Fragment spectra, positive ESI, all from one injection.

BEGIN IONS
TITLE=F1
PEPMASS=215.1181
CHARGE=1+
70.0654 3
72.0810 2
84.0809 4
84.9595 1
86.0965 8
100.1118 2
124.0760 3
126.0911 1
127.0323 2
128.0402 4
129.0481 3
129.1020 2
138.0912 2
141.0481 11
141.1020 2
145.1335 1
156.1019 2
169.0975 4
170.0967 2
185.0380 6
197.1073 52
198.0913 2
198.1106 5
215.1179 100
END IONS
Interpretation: C13H15N2O+; most likely C13H14N2O as [M+H]+. No structure assigned. (p = 0.90). RT 1.8 min.
Possible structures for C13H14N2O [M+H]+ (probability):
  0.08 Velnacrine, Nc1c2c(nc3ccccc13)CCCC2O
  0.07 Hydroxytacrine, Nc1c2c(nc3ccccc13)C(O)CCC2
  0.85 other
Annotated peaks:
  m/z 70.0654 C4H8N+ (C9H7NO lost)
  m/z 84.0809 C5H10N+ (C8H5NO lost)
  m/z 124.0760 C7H10NO+ (C6H5N lost)
  m/z 197.1073 C13H13N2+ (H2O lost)
  m/z 198.0913 C13H12NO+ (NH3 lost)
  m/z 215.1179 precursor

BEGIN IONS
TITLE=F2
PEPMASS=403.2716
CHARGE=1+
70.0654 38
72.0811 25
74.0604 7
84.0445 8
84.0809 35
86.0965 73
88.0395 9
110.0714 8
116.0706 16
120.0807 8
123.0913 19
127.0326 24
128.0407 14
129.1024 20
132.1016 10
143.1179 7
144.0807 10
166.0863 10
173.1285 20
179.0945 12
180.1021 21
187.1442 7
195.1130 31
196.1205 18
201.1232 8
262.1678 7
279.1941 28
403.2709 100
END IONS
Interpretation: Fragments with one fitting formula: 144.0807 C10H10N+, 129.1024 C6H13N2O+, 123.0913 C7H11N2+, 120.0807 C8H10N+, 116.0706 C5H10NO2+, 88.0395 C3H6NO2+, 86.0965 C5H12N+, 84.0809 C5H10N+, 84.0445 C4H6NO+, 74.0604 C3H8NO+, 72.0811 C4H10N+, 70.0654 C4H8N+. No confident formula. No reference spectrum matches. RT 1.8 min.

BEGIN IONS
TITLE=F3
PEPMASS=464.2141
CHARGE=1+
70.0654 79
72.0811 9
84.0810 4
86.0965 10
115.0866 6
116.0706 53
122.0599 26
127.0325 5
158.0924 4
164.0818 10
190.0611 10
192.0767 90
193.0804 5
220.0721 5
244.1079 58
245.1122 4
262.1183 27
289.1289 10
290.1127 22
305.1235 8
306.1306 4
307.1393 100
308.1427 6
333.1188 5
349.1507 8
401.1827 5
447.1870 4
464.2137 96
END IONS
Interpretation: C21H30N5O7+; most likely C21H29N5O7 as [M+H]+. No structure assigned. Likely class: Carboxylic acids and derivatives. (p = 0.78). RT 1.8 min.
Annotated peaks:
  m/z 70.0654 C4H8N+
  m/z 72.0811 C4H10N+
  m/z 86.0965 C5H12N+
  m/z 115.0866 C5H11N2O+
  m/z 116.0706 C5H10NO2+
  m/z 122.0599 C7H8NO+
  m/z 164.0818 C8H10N3O+
  m/z 190.0611 C9H8N3O2+
  m/z 192.0767 C9H10N3O2+
  m/z 220.0721 C10H10N3O3+
  m/z 244.1079 C13H14N3O2+
  m/z 262.1183 C13H16N3O3+
  m/z 290.1127 C14H16N3O4+ (C7H14N2O3 lost)
  m/z 305.1235 C14H17N4O4+ (C7H13NO3 lost)
  m/z 306.1306 C11H20N3O7+ (C10H10N2 lost)
  m/z 307.1393 C14H19N4O4+ (C7H11NO3 lost)
  m/z 333.1188 C15H17N4O5+ (C6H13NO2 lost)
  m/z 349.1507 C16H21N4O5+ (C5H9NO2 lost)
  m/z 401.1827 C20H25N4O5+ (CH5NO2 lost)
  m/z 464.2137 precursor

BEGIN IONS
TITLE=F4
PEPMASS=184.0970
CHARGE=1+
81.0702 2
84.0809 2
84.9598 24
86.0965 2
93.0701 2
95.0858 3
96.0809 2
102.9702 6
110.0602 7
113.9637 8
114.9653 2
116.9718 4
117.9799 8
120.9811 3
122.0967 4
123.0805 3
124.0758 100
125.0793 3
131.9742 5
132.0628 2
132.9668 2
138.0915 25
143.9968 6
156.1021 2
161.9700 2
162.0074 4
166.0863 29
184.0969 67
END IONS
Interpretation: C9H14NO3+; most likely C9H13NO3 as [M+H]+. No structure assigned. (p = 0.89). RT 1.9 min.
Possible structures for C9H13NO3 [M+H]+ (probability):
  0.07 CC1(C)OC(=O)C2C(=O)NCCC21
  0.04 O=C(O)CC12CCCN1C(=O)CC2 (in silico)
  0.89 other
Annotated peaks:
  m/z 110.0602 C6H8NO+ (C3H6O2 lost)
  m/z 122.0967 C8H12N+ (CH2O3 lost)
  m/z 124.0758 C7H10NO+ (C2H4O2 lost)
  m/z 138.0915 C8H12NO+ (CH2O2 lost)
  m/z 166.0863 C9H12NO2+ (H2O lost)
  m/z 184.0969 precursor

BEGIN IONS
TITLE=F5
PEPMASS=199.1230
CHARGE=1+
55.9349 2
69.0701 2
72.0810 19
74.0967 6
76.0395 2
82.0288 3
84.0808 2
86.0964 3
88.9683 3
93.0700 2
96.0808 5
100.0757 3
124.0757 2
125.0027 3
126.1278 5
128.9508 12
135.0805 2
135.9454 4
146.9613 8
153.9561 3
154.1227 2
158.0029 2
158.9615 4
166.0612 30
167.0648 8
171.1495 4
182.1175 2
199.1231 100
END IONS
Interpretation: Fragments with one fitting formula: 93.0700 C7H9+, 74.0967 C4H12N+. No confident formula. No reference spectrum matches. RT 1.9 min.

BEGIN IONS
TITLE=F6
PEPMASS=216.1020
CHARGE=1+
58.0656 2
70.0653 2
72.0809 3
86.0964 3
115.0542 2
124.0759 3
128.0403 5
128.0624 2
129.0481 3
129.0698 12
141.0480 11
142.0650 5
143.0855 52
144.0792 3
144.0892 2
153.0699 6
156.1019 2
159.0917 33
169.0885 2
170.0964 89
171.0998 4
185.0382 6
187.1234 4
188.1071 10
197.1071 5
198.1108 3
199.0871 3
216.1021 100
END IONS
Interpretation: C13H14NO2+; most likely C13H13NO2 as [M+H]+. No structure assigned. (p = 0.82). RT 1.9 min.
Annotated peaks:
  m/z 129.0698 C10H9+ (C3H5NO2 lost)
  m/z 142.0650 C10H8N+ (C3H6O2 lost)
  m/z 143.0855 C11H11+ (C2H3NO2 lost)
  m/z 153.0699 C12H9+ (CH5NO2 lost)
  m/z 170.0964 C12H12N+ (CH2O2 lost)
  m/z 188.1071 C12H14NO+ (CO lost)
  m/z 216.1021 precursor

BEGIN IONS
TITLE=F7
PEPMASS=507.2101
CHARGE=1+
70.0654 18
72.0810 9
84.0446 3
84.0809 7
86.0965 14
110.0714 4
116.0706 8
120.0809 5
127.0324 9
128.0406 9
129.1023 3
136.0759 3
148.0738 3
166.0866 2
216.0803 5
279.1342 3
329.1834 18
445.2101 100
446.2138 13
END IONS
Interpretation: Fragments with one fitting formula: 116.0706 C5H10NO2+, 86.0965 C5H12N+, 84.0809 C5H10N+, 72.0810 C4H10N+, 70.0654 C4H8N+. No confident formula. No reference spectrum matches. RT 1.9 min.

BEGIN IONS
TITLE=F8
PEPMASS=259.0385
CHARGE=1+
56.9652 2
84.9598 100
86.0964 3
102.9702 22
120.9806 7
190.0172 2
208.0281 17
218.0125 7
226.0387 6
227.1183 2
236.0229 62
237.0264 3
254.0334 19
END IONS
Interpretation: Likely calcium adduct ion: CaC11H11N2O3+. (p = 0.64). RT 1.9 min.

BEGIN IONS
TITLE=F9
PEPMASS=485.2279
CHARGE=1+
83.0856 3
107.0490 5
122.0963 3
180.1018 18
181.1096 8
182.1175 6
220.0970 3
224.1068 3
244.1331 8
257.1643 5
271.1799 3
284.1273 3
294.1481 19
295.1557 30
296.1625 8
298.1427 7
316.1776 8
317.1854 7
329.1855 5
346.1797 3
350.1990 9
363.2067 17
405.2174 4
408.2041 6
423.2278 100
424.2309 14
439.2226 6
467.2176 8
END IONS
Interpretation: Tentative formulas, best first: C26H33N2O7+ (score 0.84, explains 95%). The first would be C26H32N2O7 as [M+H]+. Assuming C26H33N2O7+: fragments: 467.2176 C26H31N2O6+, 439.2226 C25H31N2O5+, 423.2278 C25H31N2O4+, 363.2067 C23H27N2O2+, 329.1855 C19H25N2O3+, 317.1854 C18H25N2O3+, 298.1427 C18H20NO3+, 295.1557 C16H23O5+, 294.1481 C19H20NO2+, 257.1643 C16H21N2O+, 244.1331 C15H18NO2+, 182.1175 C10H16NO2+, 180.1018 C10H14NO2+, 107.0490 C7H7O+. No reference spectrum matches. RT 1.9 min.

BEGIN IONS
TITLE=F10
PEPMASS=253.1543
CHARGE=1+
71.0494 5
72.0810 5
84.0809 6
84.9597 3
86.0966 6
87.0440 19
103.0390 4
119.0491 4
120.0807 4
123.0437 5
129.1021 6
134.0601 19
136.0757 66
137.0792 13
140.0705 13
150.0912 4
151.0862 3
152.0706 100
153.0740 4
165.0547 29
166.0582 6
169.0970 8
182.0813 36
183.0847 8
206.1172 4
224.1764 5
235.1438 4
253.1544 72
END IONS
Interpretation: C13H21N2O3+; most likely C13H20N2O3 as [M+H]+. No structure assigned. Likely class: Pyridines and derivatives. This scan alone may not settle the call. (p = 0.88). RT 1.9 min.
Annotated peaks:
  m/z 71.0494 C4H7O+ (C9H14N2O2 lost)
  m/z 72.0810 C4H10N+ (C9H11NO3 lost)
  m/z 84.0809 C5H10N+ (C8H11NO3 lost)
  m/z 86.0966 C5H12N+ (C8H9NO3 lost)
  m/z 87.0440 C4H7O2+ (C9H14N2O lost)
  m/z 119.0491 C8H7O+ (C5H14N2O2 lost)
  m/z 120.0807 C8H10N+ (C5H11NO3 lost)
  m/z 123.0437 C7H7O2+ (C6H14N2O lost)
  m/z 129.1021 C6H13N2O+ (C7H8O2 lost)
  m/z 134.0601 C8H8NO+ (C5H13NO2 lost)
  m/z 136.0757 C8H10NO+ (C5H11NO2 lost)
  m/z 140.0705 C7H10NO2+ (C6H11NO lost)
  m/z 150.0912 C9H12NO+ (C4H9NO2 lost)
  m/z 152.0706 C8H10NO2+ (C5H11NO lost)
  m/z 165.0547 C9H9O3+ (C4H12N2 lost)
  m/z 169.0970 C8H13N2O2+ (C5H8O lost)
  m/z 182.0813 C9H12NO3+ (C4H9N lost)
  m/z 253.1544 precursor

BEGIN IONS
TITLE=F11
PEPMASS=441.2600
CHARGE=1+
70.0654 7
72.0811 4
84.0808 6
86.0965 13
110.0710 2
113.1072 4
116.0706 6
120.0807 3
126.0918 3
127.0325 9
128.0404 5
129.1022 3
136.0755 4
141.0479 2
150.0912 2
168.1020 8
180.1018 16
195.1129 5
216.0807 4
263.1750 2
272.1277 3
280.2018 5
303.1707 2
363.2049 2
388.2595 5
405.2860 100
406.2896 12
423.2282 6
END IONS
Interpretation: Fragments with one fitting formula: 116.0706 C5H10NO2+, 86.0965 C5H12N+, 84.0808 C5H10N+, 70.0654 C4H8N+. No confident formula. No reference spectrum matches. RT 1.9 min.

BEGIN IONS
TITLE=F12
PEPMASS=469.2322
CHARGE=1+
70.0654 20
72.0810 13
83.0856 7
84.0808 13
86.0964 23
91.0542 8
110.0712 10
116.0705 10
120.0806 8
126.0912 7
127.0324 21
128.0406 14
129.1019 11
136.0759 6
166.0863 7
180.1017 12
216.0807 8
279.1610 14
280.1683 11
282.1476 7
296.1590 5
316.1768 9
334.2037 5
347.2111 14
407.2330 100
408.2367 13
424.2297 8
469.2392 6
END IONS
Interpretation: Fragments with one fitting formula: 136.0759 C8H10NO+, 120.0806 C8H10N+, 116.0705 C5H10NO2+, 91.0542 C7H7+, 86.0964 C5H12N+, 84.0808 C5H10N+, 83.0856 C6H11+, 72.0810 C4H10N+, 70.0654 C4H8N+. No confident formula. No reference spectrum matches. RT 2.0 min.

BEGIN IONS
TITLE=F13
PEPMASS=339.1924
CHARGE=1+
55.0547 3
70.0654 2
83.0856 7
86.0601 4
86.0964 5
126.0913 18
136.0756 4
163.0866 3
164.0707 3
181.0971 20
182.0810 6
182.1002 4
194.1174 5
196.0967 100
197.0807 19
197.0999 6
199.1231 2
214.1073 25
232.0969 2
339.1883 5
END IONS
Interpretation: Fragments with one fitting formula: 86.0964 C5H12N+, 83.0856 C6H11+. No confident formula. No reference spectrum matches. RT 2.0 min.

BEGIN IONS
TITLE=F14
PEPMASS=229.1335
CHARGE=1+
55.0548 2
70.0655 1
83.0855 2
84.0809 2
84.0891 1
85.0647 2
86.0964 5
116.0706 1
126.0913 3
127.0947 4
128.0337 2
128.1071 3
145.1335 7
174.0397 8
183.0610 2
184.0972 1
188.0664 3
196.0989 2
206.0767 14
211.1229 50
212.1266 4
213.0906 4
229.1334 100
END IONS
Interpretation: C14H17N2O+; most likely C14H16N2O as [M+H]+. No structure assigned. (p = 0.78). RT 2.0 min.
Annotated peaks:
  m/z 83.0855 C6H11+ (C8H6N2O lost)
  m/z 85.0647 C5H9O+ (C9H8N2 lost)
  m/z 86.0964 C5H12N+ (C9H5NO lost)
  m/z 126.0913 C7H12NO+ (C7H5N lost)
  m/z 211.1229 C14H15N2+ (H2O lost)
  m/z 229.1334 precursor

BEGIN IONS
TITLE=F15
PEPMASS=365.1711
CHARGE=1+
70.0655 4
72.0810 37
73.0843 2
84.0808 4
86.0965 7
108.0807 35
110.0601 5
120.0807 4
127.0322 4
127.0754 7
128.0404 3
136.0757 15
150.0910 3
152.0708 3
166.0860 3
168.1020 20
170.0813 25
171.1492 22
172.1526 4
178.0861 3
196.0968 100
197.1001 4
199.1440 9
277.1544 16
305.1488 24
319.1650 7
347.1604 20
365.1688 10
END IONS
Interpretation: Tentative composition C18H25N2O6+. (p = 0.53). RT 2.0 min.
Annotated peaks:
  m/z 72.0810 C4H10N+
  m/z 86.0965 C5H12N+
  m/z 108.0807 C7H10N+
  m/z 110.0601 C6H8NO+
  m/z 127.0754 C7H11O2+
  m/z 136.0757 C8H10NO+
  m/z 168.1020 C9H14NO2+ (C9H11NO4 lost)
  m/z 170.0813 C8H12NO3+ (C10H13NO3 lost)
  m/z 171.1492 C9H19N2O+ (C9H6O5 lost)
  m/z 196.0968 C10H14NO3+ (C8H11NO3 lost)
  m/z 199.1440 C10H19N2O2+ (C8H6O4 lost)
  m/z 277.1544 C15H21N2O3+ (C3H4O3 lost)
  m/z 305.1488 C16H21N2O4+ (C2H4O2 lost)
  m/z 319.1650 C17H23N2O4+ (CH2O2 lost)
  m/z 347.1604 C18H23N2O5+ (H2O lost)
  m/z 365.1688 precursor

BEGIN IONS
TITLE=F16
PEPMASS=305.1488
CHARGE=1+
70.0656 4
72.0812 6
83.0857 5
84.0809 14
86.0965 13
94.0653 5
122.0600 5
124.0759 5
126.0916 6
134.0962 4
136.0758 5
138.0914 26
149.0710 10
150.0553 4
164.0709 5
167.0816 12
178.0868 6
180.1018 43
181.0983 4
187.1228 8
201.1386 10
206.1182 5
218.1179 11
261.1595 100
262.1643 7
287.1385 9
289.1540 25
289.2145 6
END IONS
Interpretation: Precursor loses CO2 to 261.1595. Tentative formulas, best first: C16H21N2O4+ (score 0.89, explains 93%). The first would be C16H20N2O4 as [M+H]+. Assuming C16H21N2O4+: peaks explained: 287.1385 C16H19N2O3+, 261.1595 C15H21N2O2+, 218.1179 C13H16NO2+, 206.1182 C12H16NO2+, 201.1386 C13H17N2+, 187.1228 C12H15N2+, 181.0983 C9H13N2O2+, 180.1018 C10H14NO2+, 178.0868 C10H12NO2+, 167.0816 C8H11N2O2+, 164.0709 C9H10NO2+, 150.0553 C8H8NO2+, 149.0710 C8H9N2O+, 138.0914 C8H12NO+, 136.0758 C8H10NO+, 126.0916 C7H12NO+, 124.0759 C7H10NO+, 122.0600 C7H8NO+, 94.0653 C6H8N+, 86.0965 C5H12N+, 84.0809 C5H10N+, 83.0857 C6H11+, 72.0812 C4H10N+. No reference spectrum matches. RT 2.0 min.

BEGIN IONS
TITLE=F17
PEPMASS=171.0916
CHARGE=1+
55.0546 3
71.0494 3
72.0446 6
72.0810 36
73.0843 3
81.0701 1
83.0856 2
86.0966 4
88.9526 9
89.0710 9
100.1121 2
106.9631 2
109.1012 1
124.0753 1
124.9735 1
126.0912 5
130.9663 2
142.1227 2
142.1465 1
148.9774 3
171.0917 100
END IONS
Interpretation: Tentative composition C11H11N2+. RT 2.0 min.

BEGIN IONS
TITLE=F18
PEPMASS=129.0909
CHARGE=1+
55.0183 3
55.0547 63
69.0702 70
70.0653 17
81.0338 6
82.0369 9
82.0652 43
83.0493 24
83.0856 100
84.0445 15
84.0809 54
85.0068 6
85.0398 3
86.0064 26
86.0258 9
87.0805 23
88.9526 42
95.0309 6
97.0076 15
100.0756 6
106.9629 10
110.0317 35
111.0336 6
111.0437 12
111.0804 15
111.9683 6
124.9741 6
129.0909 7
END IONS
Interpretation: Precursor loses C2H2O to 87.0805, CH2O2 to 83.0856, C2H6O to 83.0493, C2H4O2 to 69.0702. Fragments with one fitting formula: 84.0809 C5H10N+, 84.0445 C4H6NO+, 83.0856 C6H11+, 82.0652 C5H8N+, 70.0653 C4H8N+, 69.0702 C5H9+, 55.0547 C4H7+. No confident formula. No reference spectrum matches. RT 2.0 min.

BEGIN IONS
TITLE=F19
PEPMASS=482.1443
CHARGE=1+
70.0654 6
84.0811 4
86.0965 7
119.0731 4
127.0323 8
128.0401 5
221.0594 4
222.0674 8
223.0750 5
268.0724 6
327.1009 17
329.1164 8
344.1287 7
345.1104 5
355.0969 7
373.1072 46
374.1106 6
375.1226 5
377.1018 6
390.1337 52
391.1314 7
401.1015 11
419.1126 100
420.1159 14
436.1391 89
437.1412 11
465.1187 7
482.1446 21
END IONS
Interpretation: Tentative composition C25H24NO9+. Likely class: Carboxylic acids and derivatives. (p = 0.70). RT 2.0 min.
Annotated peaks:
  m/z 70.0654 C4H8N+
  m/z 86.0965 C5H12N+
  m/z 221.0594 C15H9O2+
  m/z 223.0750 C15H11O2+
  m/z 327.1009 C22H15O3+ (C3H9NO6 lost)
  m/z 329.1164 C22H17O3+ (C3H7NO6 lost)
  m/z 344.1287 C22H18NO3+ (C3H6O6 lost)
  m/z 345.1104 C22H17O4+ (C3H7NO5 lost)
  m/z 355.0969 C23H15O4+ (C2H9NO5 lost)
  m/z 373.1072 C23H17O5+ (C2H7NO4 lost)
  m/z 375.1226 C23H19O5+ (C2H5NO4 lost)
  m/z 377.1018 C22H17O6+ (C3H7NO3 lost)
  m/z 390.1337 C23H20NO5+ (C2H4O4 lost)
  m/z 401.1015 C24H17O6+ (CH7NO3 lost)
  m/z 419.1126 C24H19O7+ (CH5NO2 lost)
  m/z 436.1391 C24H22NO7+ (CH2O2 lost)
  m/z 465.1187 C25H21O9+ (NH3 lost)
  m/z 482.1446 precursor

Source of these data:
Source given for the study: environmental samples
MS platform: Q Exactive
Preparation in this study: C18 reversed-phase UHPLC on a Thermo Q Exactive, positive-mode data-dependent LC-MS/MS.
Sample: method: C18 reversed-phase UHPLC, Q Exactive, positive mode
Data set: EMP 500 Metabolomics
Accession: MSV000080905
